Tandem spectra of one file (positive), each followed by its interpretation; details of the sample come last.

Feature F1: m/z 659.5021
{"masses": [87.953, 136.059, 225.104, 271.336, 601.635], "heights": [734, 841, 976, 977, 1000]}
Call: The ion is C39H72KO5+. This ion alone may not settle the call. Some main peaks are unassigned, so the spectrum may be mixed.

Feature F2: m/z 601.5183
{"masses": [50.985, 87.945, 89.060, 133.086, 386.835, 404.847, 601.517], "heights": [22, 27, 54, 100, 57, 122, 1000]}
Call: Small ions: 133.086 C6H13O3+, 89.060 C4H9O2+. Possible markers: 133.086 (polyethylene glycol unit), 89.060 (polyethylene glycol unit).

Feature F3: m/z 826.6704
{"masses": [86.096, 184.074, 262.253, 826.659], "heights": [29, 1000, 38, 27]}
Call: Ion C48H93NO7P+, likely [M+H]+ of C48H92NO7P; structure open.
Peak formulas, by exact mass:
  184.074 C5H15NO4P+

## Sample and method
Organism or sample type: Homo sapiens
Mass spectrometer: Thermo Q Exactive Orbitrap
Preparation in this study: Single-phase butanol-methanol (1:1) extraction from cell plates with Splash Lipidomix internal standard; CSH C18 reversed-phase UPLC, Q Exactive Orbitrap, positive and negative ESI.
Strain: LNCaP AI
Material: LNCaP AI cells
Method: positive polarity, reversed-phase C18
Extract: butanol-methanol (1:1)
Sample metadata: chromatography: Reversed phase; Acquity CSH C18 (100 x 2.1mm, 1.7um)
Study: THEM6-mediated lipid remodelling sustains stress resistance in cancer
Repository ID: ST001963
